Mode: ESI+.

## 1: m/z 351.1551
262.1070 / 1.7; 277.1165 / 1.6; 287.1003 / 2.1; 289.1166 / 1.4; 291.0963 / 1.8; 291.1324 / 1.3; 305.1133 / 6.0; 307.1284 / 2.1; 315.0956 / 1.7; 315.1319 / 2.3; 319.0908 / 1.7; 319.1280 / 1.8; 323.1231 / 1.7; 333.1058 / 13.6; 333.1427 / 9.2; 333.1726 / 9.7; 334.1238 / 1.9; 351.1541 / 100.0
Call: Ion formula probably C17H23N2O6+. tR 2.0 min.

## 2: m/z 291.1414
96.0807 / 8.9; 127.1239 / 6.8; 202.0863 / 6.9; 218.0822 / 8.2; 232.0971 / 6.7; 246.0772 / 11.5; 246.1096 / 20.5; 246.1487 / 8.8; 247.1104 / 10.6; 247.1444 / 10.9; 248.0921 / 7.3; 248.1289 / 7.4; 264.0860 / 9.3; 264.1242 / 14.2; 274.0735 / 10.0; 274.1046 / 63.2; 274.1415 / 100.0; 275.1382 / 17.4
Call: The ion is C11H24NaO7+. Another ion of the same compound would help confirm this. Much of the strong signal is not assigned to this ion. tR 1.9 min.

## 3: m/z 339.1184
232.0972 / 3.7; 247.1072 / 3.7 [C13H15N2O3+]; 248.0919 / 4.6; 249.1236 / 3.8; 275.1026 / 6.8; 276.0863 / 3.6 [C14H14NO5+]; 277.1179 / 6.8 [C14H17N2O4+]; 279.0954 / 7.7 [C13H15N2O5+]; 293.1124 / 22.0 [C14H17N2O5+]; 294.1002 / 4.2; 295.1286 / 4.4; 303.0963 / 9.0 [C15H15N2O5+]; 303.1319 / 3.8; 321.1072 / 44.4 [C15H17N2O6+]; 321.1439 / 22.5; 322.0916 / 11.7 [C15H16NO7+]; 322.1297 / 6.2; 339.1173 / 100.0 [C15H19N2O7+ (precursor)]
Call: Ion C15H19N2O7+, likely [M+H]+ of C15H18N2O7; structure open. tR 1.6 min.

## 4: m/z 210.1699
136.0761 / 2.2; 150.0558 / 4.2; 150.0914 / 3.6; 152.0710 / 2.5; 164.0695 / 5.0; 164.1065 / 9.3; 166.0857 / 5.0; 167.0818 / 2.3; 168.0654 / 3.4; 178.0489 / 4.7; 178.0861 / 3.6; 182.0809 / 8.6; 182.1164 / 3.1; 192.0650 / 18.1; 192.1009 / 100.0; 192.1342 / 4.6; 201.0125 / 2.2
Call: Ion formula probably C9H24NO4+. Another ion of the same compound would help confirm this. tR 2.0 min.

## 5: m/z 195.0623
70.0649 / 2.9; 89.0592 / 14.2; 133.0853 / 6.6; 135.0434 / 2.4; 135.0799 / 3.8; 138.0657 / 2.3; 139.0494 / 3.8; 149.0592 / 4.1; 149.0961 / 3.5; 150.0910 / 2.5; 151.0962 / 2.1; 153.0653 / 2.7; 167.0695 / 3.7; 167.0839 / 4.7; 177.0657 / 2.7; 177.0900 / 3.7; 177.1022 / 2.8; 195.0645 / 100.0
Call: Fragments with one fitting formula: 153.0653 C7H9N2O2+, 139.0494 C6H7N2O2+, 138.0657 C6H8N3O+, 89.0592 C4H9O2+. Commonly read as 89.0592 (polyethylene glycol unit), though other structures fit. Formula: undetermined. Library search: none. tR 2.1 min.

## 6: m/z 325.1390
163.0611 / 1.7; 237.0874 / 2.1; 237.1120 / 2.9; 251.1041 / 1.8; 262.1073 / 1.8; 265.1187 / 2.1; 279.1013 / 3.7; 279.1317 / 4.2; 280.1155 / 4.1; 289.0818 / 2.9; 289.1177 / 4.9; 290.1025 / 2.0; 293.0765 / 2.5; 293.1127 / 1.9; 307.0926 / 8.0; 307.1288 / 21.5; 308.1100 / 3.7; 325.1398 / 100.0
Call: Ion C15H21N2O6+, likely [M+H]+ of C15H20N2O6; structure open. tR 1.7 min.

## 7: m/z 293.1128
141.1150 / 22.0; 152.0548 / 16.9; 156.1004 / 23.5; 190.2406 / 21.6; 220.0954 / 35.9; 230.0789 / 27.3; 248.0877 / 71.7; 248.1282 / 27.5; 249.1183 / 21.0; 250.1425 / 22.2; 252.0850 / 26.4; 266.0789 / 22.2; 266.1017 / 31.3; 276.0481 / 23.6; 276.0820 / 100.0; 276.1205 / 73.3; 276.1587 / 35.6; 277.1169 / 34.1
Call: Ion formula probably C14H17N2O5+. Much of the strong signal is not assigned to this ion. tR 1.6 min.

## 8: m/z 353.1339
136.0752 / 4.3 [C8H10NO+]; 190.1065 / 21.4 [C8H16NO4+]; 264.1227 / 3.1 [C14H18NO4+]; 289.1169 / 5.6 [C15H17N2O4+]; 290.1012 / 4.3 [C15H16NO5+]; 291.1328 / 4.7 [C15H19N2O4+]; 293.1122 / 6.7 [C14H17N2O5+]; 307.1273 / 15.7 [C15H19N2O5+]; 308.1122 / 4.8 [C15H18NO6+]; 309.1432 / 7.4 [C15H21N2O5+]; 311.1246 / 3.7; 317.1125 / 11.7 [C16H17N2O5+]; 321.1060 / 5.3 [C15H17N2O6+]; 335.0869 / 8.8; 335.1234 / 41.7; 335.1606 / 10.2; 336.1067 / 6.8 [C16H18NO7+]; 353.1342 / 100.0 [C16H21N2O7+ (precursor)]
Call: Ion formula probably C16H21N2O7+. This spectrum alone may not be enough to confirm it. tR 2.0 min.

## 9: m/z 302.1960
62.0601 / 1.5; 102.0908 / 51.6 [C5H12NO+]; 123.1163 / 17.8 [C9H15+]; 128.1067 / 2.6 [C7H14NO+]; 184.1687 / 1.9; 228.1226 / 2.0; 241.1438 / 1.0; 242.1378 / 2.4 [C12H20NO4+]; 285.1916 / 1.8; 302.1964 / 100.0 [C15H28NO5+ (precursor)]
Call: [M+H]+ of C15H27NO5; best candidate, uncertain: CC1(C)CC(OC(=O)CCC(=O)O)CC(C)(C)N1CCO. tR 1.9 min.
Possible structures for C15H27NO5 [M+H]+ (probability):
  CC1(C)CC(OC(=O)CCC(=O)O)CC(C)(C)N1CCO 0.69
  other 0.31

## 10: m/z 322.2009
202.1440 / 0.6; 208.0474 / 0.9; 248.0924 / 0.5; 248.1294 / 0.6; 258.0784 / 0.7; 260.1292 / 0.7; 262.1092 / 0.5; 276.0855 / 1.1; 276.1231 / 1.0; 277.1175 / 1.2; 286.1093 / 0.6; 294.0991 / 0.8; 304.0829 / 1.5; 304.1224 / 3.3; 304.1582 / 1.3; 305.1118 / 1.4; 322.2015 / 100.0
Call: Ion formula probably C18H28NO4+. A better scan would help confirm this. tR 1.9 min.

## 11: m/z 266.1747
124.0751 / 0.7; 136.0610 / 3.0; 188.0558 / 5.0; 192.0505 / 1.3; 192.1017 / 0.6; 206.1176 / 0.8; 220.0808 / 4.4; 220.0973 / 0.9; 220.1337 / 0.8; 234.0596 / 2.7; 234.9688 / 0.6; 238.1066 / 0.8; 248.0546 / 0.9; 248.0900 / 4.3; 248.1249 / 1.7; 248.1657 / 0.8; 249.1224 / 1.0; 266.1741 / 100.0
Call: Ion formula probably C15H24NO3+. A better scan would help confirm this. tR 1.6 min.

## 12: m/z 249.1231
176.1063 / 0.6 [C11H14NO+]; 203.1196 / 0.7; 204.1010 / 0.6 [C12H14NO2+]; 205.1333 / 0.8 [C12H17N2O+]; 217.0967 / 0.8 [C12H13N2O2+]; 221.0962 / 0.8; 221.1311 / 0.8; 231.0392 / 0.5; 231.0790 / 1.5; 231.1127 / 6.1 [C13H15N2O2+]; 231.1491 / 3.2; 232.0955 / 0.6 [C13H14NO3+]; 249.1226 / 100.0 [C13H17N2O3+ (precursor)]
Call: Ion C13H17N2O3+, likely [M+H]+ of C13H16N2O3; structure open. tR 2.0 min.

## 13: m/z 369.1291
120.0803 / 5.2 [C8H10N+]; 277.1190 / 4.8; 291.0975 / 5.0; 295.1293 / 4.2; 305.1126 / 11.5 [C15H17N2O5+]; 306.0963 / 5.5 [C15H16NO6+]; 307.1272 / 6.9 [C15H19N2O5+]; 309.1065 / 6.8 [C14H17N2O6+]; 319.0914 / 9.5 [C15H15N2O6+]; 323.1223 / 13.9 [C15H19N2O6+]; 324.1059 / 5.7 [C15H18NO7+]; 333.1081 / 19.6; 334.0900 / 4.6 [C16H16NO7+]; 337.1021 / 8.5 [C15H17N2O7+]; 351.1177 / 100.0 [C16H19N2O7+]; 351.1559 / 10.6; 352.1018 / 6.0 [C16H18NO8+]; 369.1288 / 99.2 [C16H21N2O8+ (precursor)]
Call: Ion C16H21N2O8+, likely [M+H]+ of C16H20N2O8; structure open. tR 1.6 min.

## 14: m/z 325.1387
122.0708 / 3.6; 224.0911 / 3.3 [C11H14NO4+]; 251.1040 / 2.7; 262.1061 / 2.8 [C14H16NO4+]; 263.1359 / 2.4; 265.1191 / 2.7; 279.0976 / 3.2; 279.1324 / 8.0 [C14H19N2O4+]; 280.1160 / 3.0 [C14H18NO5+]; 289.1161 / 5.1 [C15H17N2O4+]; 290.1011 / 2.8 [C15H16NO5+]; 293.1144 / 5.0; 293.1594 / 19.1; 307.0914 / 5.2; 307.1276 / 32.2 [C15H19N2O5+]; 307.1637 / 2.9; 308.1107 / 4.4 [C15H18NO6+]; 325.1382 / 100.0 [C15H21N2O6+ (precursor)]
Call: Ion C15H21N2O6+, likely [M+H]+ of C15H20N2O6; structure open. tR 2.2 min.

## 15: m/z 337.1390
263.1022 / 2.7 [C13H15N2O4+]; 273.1253 / 1.7; 274.1067 / 1.5 [C15H16NO4+]; 275.1384 / 2.2 [C15H19N2O3+]; 277.1185 / 2.8; 291.0974 / 4.7; 291.1331 / 7.5 [C15H19N2O4+]; 292.1126 / 2.0; 293.1129 / 2.2; 293.1493 / 3.4; 301.1165 / 3.3 [C16H17N2O4+]; 302.1004 / 1.9 [C16H16NO5+]; 305.1120 / 3.8 [C15H17N2O5+]; 319.0916 / 6.3; 319.1284 / 21.8 [C16H19N2O5+]; 319.1657 / 2.4; 320.1135 / 4.6; 337.1395 / 100.0 [C16H21N2O6+ (precursor)]
Call: Ion formula probably C16H21N2O6+. tR 2.2 min.

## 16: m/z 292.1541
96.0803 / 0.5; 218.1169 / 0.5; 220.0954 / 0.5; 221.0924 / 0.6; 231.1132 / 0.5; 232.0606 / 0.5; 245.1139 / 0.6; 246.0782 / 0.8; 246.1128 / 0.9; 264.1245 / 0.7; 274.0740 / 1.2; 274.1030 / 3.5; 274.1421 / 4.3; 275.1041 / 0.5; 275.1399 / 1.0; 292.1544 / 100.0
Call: Ion formula probably C16H22NO4+. tR 1.8 min.

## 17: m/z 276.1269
60.0804 / 2.0 [C3H10N+]; 85.0279 / 40.3 [C4H5O2+]; 115.0207 / 13.9 [C5H7OS+]; 132.1014 / 0.9; 144.1013 / 2.8 [C7H14NO2+]; 147.0475 / 1.8 [C6H11O2S+]; 217.0522 / 19.2 [C9H13O4S+]; 230.0801 / 1.5; 230.1174 / 1.2; 232.1322 / 1.3; 248.0909 / 1.1; 258.0728 / 1.5; 258.1087 / 1.6; 258.1484 / 1.3; 259.1064 / 0.9; 276.1240 / 100.0 [C12H22NO4S+ (precursor)]
Call: Ion formula probably C12H22NO4S+. tR 1.9 min.

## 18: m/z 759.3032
109.0279 / 19.6 [C6H5O2+]; 116.0700 / 30.1 [C5H10NO2+]; 126.0545 / 13.5 [C6H8NO2+]; 127.0384 / 12.2 [C6H7O3+]; 134.0807 / 22.7 [C5H12NO3+]; 138.0543 / 100.0 [C7H8NO2+]; 144.0650 / 10.3 [C6H10NO3+]; 159.0650 / 4.9 [C7H11O4+]; 168.0648 / 54.7 [C8H10NO3+]; 169.0496 / 4.3 [C8H9O4+]; 186.0752 / 29.2 [C8H12NO4+]; 187.0597 / 5.5 [C8H11O5+]; 212.0909 / 58.0 [C10H14NO4+]; 219.0846 / 6.5 [C9H15O6+]; 242.1009 / 16.3 [C11H16NO5+]; 246.0963 / 42.4 [C10H16NO6+]; 259.1286 / 4.2 [C11H19N2O5+]; 301.1380 / 4.7 [C13H21N2O6+]
Call: Ion formula probably C30H51N2O20+. tR 2.1 min.

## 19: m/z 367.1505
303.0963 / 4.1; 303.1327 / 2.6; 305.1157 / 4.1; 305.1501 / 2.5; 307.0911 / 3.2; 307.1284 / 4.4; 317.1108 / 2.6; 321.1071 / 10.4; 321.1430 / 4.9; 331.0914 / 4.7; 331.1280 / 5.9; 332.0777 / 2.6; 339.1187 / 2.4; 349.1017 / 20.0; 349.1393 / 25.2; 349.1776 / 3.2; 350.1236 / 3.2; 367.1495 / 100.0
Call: Precursor loses H2O to 349.1393, 2 H2O to 331.1280, CH2O2 to 321.1430, C2H6O to 321.1071. Formula: undetermined. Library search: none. tR 1.8 min.

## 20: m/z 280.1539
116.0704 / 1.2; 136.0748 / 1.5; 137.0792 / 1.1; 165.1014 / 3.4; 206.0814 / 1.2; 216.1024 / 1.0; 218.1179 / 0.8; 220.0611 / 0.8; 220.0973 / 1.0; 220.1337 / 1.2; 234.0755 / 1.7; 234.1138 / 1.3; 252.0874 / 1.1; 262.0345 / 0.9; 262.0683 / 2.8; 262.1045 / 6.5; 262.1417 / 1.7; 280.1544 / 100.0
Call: Ion formula probably C15H22NO4+. tR 1.8 min.

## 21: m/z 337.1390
261.1222 / 3.5 [C14H17N2O3+]; 263.1018 / 1.5 [C13H15N2O4+]; 274.1058 / 1.4 [C15H16NO4+]; 275.1373 / 1.9 [C15H19N2O3+]; 277.0788 / 1.4; 277.1172 / 1.9 [C14H17N2O4+]; 291.0999 / 3.6; 291.1318 / 4.6 [C15H19N2O4+]; 293.1105 / 1.4; 301.0806 / 1.4; 301.1154 / 2.0; 305.1118 / 3.5 [C15H17N2O5+]; 309.1075 / 1.5 [C14H17N2O6+]; 319.0902 / 7.9; 319.1273 / 15.3 [C16H19N2O5+]; 319.1622 / 1.7; 320.1087 / 2.8; 337.1379 / 100.0 [C16H21N2O6+ (precursor)]
Call: Ion formula probably C16H21N2O6+. tR 1.7 min.

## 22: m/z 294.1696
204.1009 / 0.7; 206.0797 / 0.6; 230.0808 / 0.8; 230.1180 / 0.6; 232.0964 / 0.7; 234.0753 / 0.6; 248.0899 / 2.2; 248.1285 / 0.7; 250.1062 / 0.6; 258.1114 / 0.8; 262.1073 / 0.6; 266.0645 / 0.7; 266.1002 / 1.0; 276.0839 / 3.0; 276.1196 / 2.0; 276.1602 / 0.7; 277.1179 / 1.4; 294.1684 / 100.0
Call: Ion formula probably C16H24NO4+. A better scan would help confirm this. tR 1.9 min.

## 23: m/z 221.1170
133.1007 / 5.4 [C10H13+]; 137.0585 / 5.5 [C8H9O2+]; 147.0795 / 6.9 [C10H11O+]; 161.0588 / 7.9 [C10H9O2+]; 161.0957 / 12.3 [C11H13O+]; 165.0539 / 72.2 [C9H9O3+]; 175.0743 / 10.3 [C11H11O2+]; 175.0859 / 32.3; 175.1100 / 14.0 [C12H15O+]; 179.1058 / 67.1 [C11H15O2+]; 193.0962 / 9.7; 193.1218 / 7.6 [C12H17O2+]; 203.0442 / 5.1; 203.0686 / 6.6; 203.0828 / 17.5; 203.1043 / 24.0; 215.0479 / 5.7; 221.1143 / 100.0 [C13H17O3+ (precursor)]
Call: Ion C13H17O3+, likely [M+H]+ of C13H16O3; structure open. tR 1.6 min.

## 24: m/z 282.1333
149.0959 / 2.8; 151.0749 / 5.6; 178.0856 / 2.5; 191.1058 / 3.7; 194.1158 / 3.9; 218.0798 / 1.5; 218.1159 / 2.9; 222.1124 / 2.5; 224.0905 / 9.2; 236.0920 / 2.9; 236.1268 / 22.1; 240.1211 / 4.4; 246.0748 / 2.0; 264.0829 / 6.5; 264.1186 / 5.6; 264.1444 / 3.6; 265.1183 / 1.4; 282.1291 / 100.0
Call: Precursor loses C2H2O to 240.1211, CH2O2 to 236.1268, C2H4O2 to 222.1124, CH2O2 + H2O to 218.1159. Tentative formulas, best first: C14H20NO5+ (46% of fragment height). If right, neutral C14H19NO5, [M+H]+. If C14H20NO5+: main product ions: 240.1211 C12H18NO4+, 236.1268 C13H18NO3+, 224.0905 C11H14NO4+, 222.1124 C12H16NO3+, 218.1159 C13H16NO2+, 218.0798 C12H12NO3+, 194.1158 C11H16NO2+, 191.1058 C12H15O2+, 178.0856 C10H12NO2+, 151.0749 C9H11O2+, 149.0959 C10H13O+. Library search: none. tR 1.7 min.

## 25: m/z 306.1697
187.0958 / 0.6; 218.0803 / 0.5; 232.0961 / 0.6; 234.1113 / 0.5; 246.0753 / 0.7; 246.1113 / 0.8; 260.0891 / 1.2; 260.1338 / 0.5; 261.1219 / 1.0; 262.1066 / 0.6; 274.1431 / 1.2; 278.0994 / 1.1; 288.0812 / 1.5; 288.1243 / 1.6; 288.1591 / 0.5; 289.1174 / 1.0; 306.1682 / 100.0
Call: Ion formula probably C17H24NO4+. A better scan would help confirm this. tR 2.1 min.

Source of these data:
Source given for the study: environmental samples
Mass spectrometer: LTQ Orbitrap Elite
Material: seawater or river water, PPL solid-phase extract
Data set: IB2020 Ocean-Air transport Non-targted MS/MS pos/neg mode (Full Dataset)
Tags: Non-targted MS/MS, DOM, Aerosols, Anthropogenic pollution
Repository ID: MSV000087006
